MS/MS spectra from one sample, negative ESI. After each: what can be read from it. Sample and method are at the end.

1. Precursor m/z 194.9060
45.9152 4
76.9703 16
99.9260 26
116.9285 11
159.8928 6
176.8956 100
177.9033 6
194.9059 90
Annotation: Reads as inorganic or metal-containing ion. Estimated probability 0.80. tR 14.7 min. Collision energy 77.

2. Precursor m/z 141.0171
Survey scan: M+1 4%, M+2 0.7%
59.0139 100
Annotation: Best ion formula, uncertain: C4H6NaO4-. This ion alone may not settle the call. Estimated probability 0.88. tR 14.8 min. Collision energy 77.
Peaks: 59.0139 C2H3O2-

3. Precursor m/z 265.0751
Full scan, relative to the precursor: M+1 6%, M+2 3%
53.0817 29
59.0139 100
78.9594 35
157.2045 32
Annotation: Best ion formula, uncertain: C10H17O6S-. A better scan would help confirm this. Estimated probability 0.84. tR 14.8 min. Collision energy 77.
Peaks: 59.0139 C2H3O2-

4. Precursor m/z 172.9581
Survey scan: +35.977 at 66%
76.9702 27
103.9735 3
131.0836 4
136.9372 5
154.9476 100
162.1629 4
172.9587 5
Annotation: Best ion formula, uncertain: C2H5O5S2-. A better scan would help confirm this. Estimated probability 0.70. tR 14.8 min. Collision energy 77.
Peaks: 76.9702 CHO2S-; 136.9372 C2HO3S2-; 154.9476 C2H3O4S2-; 172.9587 C2H5O5S2- (precursor)

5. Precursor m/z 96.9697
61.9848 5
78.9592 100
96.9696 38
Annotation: Best ion formula, uncertain: CH2ClO3-. A better scan would help confirm this. Estimated probability 0.87. tR 14.8 min. Collision energy 77.
Ranked candidates for CH3ClO3 [M-H]-: 21% chloromethanetriol, OC(O)(O)Cl; 79% something else
Peaks: 78.9592 CClO2-; 96.9696 CH2ClO3- (precursor)

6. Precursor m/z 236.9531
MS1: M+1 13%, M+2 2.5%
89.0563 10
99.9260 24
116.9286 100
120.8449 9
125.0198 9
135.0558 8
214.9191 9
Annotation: Reads as inorganic or metal-containing ion. Estimated probability 0.65. tR 14.8 min. Collision energy 77.

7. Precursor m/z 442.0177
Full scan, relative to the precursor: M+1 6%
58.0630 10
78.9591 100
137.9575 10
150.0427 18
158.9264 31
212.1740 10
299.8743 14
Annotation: [M-H]- of C10H15N5O11P2, probably Guanosine diphosphate, Nc1nc(=O)c2ncn(C3OC(COP(=O)(O)OP(=O)(O)O)C(O)C3O)c2[nH]1. Class: Purine nucleotides. Estimated probability 0.80. tR 14.8 min. Collision energy 77.
Ranked candidates for C10H15N5O11P2 [M-H]-: 80% Guanosine diphosphate, Nc1nc(=O)c2ncn(C3OC(COP(=O)(O)OP(=O)(O)O)C(O)C3O)c2[nH]1; 20% something else
Peaks: 78.9591 O3P- metaphosphate; 150.0427 C5H4N5O-

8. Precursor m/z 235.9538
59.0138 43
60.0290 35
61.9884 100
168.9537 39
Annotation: Reads as inorganic or metal-containing ion. A better scan would help confirm this. Estimated probability 0.78. tR 14.8 min. Collision energy 77.

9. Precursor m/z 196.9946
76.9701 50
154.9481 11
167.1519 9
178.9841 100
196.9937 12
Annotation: Reads as inorganic or metal-containing ion. A better scan would help confirm this. Estimated probability 0.78. tR 14.8 min. Collision energy 77.

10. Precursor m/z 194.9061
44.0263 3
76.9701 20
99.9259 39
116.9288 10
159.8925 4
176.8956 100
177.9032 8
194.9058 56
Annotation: Reads as inorganic or metal-containing ion. Estimated probability 0.80. tR 14.8 min. Collision energy 77.

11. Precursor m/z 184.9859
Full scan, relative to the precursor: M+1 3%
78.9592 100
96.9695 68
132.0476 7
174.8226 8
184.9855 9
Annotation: [M-H]- of C3H7O7P; a weak lead is 3-phosphoglyceric acid, O=C(O)C(O)COP(=O)(O)O or something close to it. Estimated probability 0.52. tR 14.8 min. Collision energy 77.
Ranked candidates for C3H7O7P [M-H]-: 41% 3-phosphoglyceric acid, O=C(O)C(O)COP(=O)(O)O; 14% 2-phosphoglyceric acid, O=C(O)C(CO)OP(=O)(O)O; 45% something else
Peaks: 78.9592 O3P-; 96.9695 H2O4P-; 184.9855 C3H6O7P- (precursor)

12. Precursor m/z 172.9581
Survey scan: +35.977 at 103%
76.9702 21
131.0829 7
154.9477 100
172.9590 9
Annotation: Best ion formula, uncertain: C2H5O5S2-. A better scan would help confirm this. Estimated probability 0.89. tR 14.8 min. Collision energy 77.
Peaks: 76.9702 CHO2S-; 154.9477 C2H3O4S2-; 172.9590 C2H5O5S2- (precursor)

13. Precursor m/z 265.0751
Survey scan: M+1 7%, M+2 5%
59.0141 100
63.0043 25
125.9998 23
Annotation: Ion C10H17O6S-, likely [M-H]- of C10H18O6S; structure open. A better scan would help confirm this. Estimated probability 0.74. tR 14.8 min. Collision energy 77.
Peaks: 59.0141 C2H3O2-

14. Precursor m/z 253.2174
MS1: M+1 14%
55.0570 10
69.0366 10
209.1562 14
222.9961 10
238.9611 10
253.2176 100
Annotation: The ion is C16H29O2-. tR 14.8 min. Collision energy 77.

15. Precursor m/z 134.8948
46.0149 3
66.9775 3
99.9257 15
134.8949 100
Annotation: Reads as inorganic or metal-containing ion. A better scan would help confirm this. Estimated probability 0.78. tR 14.8 min. Collision energy 77.

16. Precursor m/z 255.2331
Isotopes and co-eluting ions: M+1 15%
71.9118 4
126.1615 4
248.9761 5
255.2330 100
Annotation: The ion is C16H31O2-. tR 14.9 min. Collision energy 77.

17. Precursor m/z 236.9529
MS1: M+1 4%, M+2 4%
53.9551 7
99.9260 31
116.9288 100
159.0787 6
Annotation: Reads as inorganic or metal-containing ion. Estimated probability 0.65. tR 14.9 min. Collision energy 77.

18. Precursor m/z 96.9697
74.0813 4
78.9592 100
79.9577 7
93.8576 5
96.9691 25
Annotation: Best ion formula, uncertain: CH2ClO3-. A better scan would help confirm this. Estimated probability 0.87. tR 14.9 min. Collision energy 77.
Ranked candidates for CH3ClO3 [M-H]-: 21% chloromethanetriol, OC(O)(O)Cl; 79% something else
Peaks: 78.9592 CClO2-; 96.9691 CH2ClO3- (precursor)

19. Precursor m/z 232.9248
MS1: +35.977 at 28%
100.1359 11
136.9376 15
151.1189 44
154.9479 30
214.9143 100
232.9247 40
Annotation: Reads as inorganic or metal-containing ion. Estimated probability 0.65. tR 14.9 min. Collision energy 77.

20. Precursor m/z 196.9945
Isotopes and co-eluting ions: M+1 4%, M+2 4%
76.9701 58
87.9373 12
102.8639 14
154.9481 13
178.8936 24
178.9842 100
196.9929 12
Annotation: Reads as inorganic or metal-containing ion. Estimated probability 0.80. tR 14.9 min. Collision energy 77.

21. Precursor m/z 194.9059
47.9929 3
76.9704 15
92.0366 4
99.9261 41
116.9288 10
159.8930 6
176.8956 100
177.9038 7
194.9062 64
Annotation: Reads as inorganic or metal-containing ion. Estimated probability 0.80. tR 14.9 min. Collision energy 77.

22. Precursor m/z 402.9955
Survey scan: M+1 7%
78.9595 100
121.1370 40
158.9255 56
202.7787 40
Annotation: Likely Uridine 5'-diphosphate, O=c1ccn(C2OC(COP(=O)(O)OP(=O)(O)O)C(O)C2O)c(=O)[nH]1 or a close isomer (C9H14N2O12P2, [M-H]-). Much of the strong signal is not assigned to this ion. tR 14.9 min. Collision energy 77.

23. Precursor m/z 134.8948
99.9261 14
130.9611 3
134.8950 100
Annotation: Reads as inorganic or metal-containing ion. A better scan would help confirm this. Estimated probability 0.78. tR 14.9 min. Collision energy 77.

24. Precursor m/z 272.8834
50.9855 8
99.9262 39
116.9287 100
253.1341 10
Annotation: Reads as inorganic or metal-containing ion. Estimated probability 0.65. tR 14.9 min. Collision energy 77.

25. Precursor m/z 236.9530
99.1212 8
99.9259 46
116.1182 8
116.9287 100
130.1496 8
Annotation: Reads as inorganic or metal-containing ion. Estimated probability 0.65. tR 14.9 min. Collision energy 77.

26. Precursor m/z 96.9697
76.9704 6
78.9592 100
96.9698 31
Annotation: Best ion formula, uncertain: CH2ClO3-. A better scan would help confirm this. Estimated probability 0.87. tR 14.9 min. Collision energy 77.
Ranked candidates for CH3ClO3 [M-H]-: 21% chloromethanetriol, OC(O)(O)Cl; 79% something else
Peaks: 78.9592 CClO2-; 96.9698 CH2ClO3- (precursor)

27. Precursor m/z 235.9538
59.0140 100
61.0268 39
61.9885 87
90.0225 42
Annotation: Reads as inorganic or metal-containing ion. A better scan would help confirm this. Estimated probability 0.78. tR 14.9 min. Collision energy 77.

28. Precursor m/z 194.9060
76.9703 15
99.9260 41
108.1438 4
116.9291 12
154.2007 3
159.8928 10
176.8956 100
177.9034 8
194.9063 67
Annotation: Reads as inorganic or metal-containing ion. Estimated probability 0.80. tR 14.9 min. Collision energy 77.

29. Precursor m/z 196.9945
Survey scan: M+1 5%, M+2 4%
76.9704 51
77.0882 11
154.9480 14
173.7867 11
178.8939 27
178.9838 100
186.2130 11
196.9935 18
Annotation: Reads as inorganic or metal-containing ion. Estimated probability 0.80. tR 14.9 min. Collision energy 77.

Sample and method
Organism: Escherichia coli
MS platform: Thermo Orbitrap Exploris 240
Preparation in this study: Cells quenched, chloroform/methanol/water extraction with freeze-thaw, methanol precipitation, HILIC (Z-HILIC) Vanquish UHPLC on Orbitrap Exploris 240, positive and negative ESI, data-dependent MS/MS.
Sample metadata: material: bacterial cell pellet; dose: 4x MIC; strain: clinical isolate; time: 0 h
Project: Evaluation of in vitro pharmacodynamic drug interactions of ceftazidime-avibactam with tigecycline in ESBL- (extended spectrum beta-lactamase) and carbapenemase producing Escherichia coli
